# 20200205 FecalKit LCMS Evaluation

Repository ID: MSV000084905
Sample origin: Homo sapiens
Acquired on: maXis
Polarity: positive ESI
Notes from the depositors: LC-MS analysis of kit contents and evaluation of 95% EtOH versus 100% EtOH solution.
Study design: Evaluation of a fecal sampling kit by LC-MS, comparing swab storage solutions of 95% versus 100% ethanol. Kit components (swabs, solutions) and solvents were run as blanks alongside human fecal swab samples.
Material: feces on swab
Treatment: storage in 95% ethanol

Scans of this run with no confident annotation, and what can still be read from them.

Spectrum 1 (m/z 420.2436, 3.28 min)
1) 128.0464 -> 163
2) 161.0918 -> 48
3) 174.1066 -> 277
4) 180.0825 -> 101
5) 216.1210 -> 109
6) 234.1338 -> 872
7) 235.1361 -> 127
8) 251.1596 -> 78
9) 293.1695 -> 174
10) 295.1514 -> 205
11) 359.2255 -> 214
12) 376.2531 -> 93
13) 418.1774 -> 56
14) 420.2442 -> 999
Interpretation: Neutral losses: CO2 to 376.2531. Low-mass fragments fit 161.0918 C6H13N2O3+. No formula scored well. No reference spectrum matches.

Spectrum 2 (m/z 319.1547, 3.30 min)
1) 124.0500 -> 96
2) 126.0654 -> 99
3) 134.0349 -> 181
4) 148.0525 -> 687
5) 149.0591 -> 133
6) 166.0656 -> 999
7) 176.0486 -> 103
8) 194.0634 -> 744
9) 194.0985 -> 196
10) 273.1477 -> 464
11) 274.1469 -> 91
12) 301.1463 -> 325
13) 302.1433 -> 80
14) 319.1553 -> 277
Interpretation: Neutral losses: CH2O2 to 273.1477. Low-mass fragments fit 126.0654 C5H8N3O+, 124.0500 C5H6N3O+. Formula candidates: C11H23N6O3S+ (76% of fragment height). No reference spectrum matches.

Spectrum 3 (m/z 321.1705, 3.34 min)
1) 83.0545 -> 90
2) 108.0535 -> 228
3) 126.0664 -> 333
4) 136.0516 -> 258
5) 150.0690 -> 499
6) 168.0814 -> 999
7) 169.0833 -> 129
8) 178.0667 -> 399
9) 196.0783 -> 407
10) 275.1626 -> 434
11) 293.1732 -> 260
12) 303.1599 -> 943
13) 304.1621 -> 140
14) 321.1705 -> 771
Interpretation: Ion formula probably C18H25O5+. This spectrum alone may not be enough to confirm it.

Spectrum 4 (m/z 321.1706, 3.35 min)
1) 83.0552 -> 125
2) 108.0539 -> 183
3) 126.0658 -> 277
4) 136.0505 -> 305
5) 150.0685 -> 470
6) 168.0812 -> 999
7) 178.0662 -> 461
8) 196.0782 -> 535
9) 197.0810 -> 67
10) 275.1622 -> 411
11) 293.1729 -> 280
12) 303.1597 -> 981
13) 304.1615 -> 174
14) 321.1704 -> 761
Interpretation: Neutral losses: CO to 293.1729. Low-mass fragments fit 126.0658 C5H8N3O+. No formula scored well. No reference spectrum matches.

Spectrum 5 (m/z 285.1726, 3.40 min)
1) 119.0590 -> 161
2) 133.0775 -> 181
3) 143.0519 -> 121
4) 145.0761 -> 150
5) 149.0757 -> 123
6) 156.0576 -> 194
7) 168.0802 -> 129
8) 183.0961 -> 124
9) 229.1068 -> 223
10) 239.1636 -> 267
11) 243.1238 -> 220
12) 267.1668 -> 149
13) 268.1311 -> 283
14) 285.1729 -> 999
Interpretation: Neutral losses: C3H6 to 243.1238. Low-mass fragments fit 145.0761 C9H9N2+. Formula candidates: C15H25O5+ (35% of fragment height). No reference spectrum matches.

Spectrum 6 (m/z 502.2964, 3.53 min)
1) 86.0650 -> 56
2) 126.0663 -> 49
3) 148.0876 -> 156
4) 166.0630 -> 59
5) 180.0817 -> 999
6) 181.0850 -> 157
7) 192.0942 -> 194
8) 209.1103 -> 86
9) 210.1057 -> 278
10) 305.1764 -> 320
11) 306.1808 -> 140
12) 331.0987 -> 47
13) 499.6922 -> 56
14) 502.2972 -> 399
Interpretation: Formula candidates: C24H44N3O6S+ (83% of fragment height). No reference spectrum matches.

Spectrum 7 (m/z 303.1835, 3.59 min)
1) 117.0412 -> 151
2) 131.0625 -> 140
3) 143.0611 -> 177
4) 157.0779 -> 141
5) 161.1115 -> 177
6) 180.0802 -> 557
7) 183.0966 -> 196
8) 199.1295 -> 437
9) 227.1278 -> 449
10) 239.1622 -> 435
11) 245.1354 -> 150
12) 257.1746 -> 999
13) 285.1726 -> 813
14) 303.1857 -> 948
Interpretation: No formula scored well. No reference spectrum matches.

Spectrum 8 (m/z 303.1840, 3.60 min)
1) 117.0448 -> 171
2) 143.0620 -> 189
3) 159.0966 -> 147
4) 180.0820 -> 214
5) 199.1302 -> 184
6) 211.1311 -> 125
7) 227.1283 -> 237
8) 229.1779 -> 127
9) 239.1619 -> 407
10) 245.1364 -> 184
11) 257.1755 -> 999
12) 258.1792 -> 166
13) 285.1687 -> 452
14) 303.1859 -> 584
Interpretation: Low-mass fragments fit 117.0448 C7H5N2+. No formula scored well. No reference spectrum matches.

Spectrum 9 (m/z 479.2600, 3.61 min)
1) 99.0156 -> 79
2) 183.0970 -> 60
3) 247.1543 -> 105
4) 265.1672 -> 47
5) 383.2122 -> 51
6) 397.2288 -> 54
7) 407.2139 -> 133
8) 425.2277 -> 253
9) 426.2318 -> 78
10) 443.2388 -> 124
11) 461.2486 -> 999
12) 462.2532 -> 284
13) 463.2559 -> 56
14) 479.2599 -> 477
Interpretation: Neutral losses: H2O to 461.2486, 3 H2O to 425.2277. No formula scored well. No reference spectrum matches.

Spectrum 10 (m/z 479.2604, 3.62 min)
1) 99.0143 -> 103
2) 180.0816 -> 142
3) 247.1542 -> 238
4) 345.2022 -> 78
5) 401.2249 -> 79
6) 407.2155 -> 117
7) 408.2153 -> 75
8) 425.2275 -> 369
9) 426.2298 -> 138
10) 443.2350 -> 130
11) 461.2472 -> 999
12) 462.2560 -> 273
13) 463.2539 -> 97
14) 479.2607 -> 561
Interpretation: Neutral losses: H2O to 461.2472, 3 H2O to 425.2275. No formula scored well. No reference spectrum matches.

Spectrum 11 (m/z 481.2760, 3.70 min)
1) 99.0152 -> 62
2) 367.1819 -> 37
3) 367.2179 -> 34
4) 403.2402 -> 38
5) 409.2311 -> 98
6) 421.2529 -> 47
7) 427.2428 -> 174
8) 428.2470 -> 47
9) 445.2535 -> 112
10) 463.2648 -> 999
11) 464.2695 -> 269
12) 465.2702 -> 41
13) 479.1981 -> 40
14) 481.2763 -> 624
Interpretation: Neutral losses: H2O to 463.2648, 2 H2O to 445.2535, 3 H2O to 427.2428. Formula candidates: C25H41N2O5S+ (78% of fragment height). Under C25H41N2O5S+: fragment formulas: 463.2648 C25H39N2O4S+, 445.2535 C25H37N2O3S+, 427.2428 C25H35N2O2S+, 421.2529 C23H37N2O3S+, 409.2311 C25H33N2OS+. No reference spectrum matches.

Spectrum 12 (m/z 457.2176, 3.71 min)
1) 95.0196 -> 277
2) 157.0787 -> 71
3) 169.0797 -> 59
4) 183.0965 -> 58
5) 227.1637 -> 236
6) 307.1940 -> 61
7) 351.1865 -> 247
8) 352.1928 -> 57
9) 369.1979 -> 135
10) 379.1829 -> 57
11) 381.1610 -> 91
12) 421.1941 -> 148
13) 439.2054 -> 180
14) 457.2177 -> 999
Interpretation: Neutral losses: H2O to 439.2054, 2 H2O to 421.1941. No formula scored well. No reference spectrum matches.

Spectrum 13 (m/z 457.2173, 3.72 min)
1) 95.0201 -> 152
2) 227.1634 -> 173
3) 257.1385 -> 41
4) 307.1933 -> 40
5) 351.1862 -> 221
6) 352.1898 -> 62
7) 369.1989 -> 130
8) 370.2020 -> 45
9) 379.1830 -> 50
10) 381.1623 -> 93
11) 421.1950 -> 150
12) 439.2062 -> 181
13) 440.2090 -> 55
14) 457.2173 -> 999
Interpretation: Neutral losses: H2O to 439.2062, 2 H2O to 421.1950. No formula scored well. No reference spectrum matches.

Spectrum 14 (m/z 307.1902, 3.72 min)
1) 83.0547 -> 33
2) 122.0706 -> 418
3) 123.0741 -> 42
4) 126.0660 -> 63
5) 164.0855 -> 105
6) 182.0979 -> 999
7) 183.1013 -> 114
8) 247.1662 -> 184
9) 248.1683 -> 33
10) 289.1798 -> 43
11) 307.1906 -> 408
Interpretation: Low-mass fragments fit 122.0706 C6H8N3+. No formula scored well. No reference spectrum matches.

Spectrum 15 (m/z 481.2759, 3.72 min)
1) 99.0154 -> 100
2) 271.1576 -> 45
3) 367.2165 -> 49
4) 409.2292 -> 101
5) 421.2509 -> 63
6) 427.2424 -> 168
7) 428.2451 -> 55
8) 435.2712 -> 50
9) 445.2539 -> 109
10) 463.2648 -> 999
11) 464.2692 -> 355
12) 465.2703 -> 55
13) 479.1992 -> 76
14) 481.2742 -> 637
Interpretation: Neutral losses: H2O to 463.2648, 2 H2O to 445.2539, 3 H2O to 427.2424. Formula candidates: C25H41N2O5S+ (79% of fragment height). Under C25H41N2O5S+: peaks explained: 463.2648 C25H39N2O4S+, 445.2539 C25H37N2O3S+, 427.2424 C25H35N2O2S+, 421.2509 C23H37N2O3S+, 409.2292 C25H33N2OS+. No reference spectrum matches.
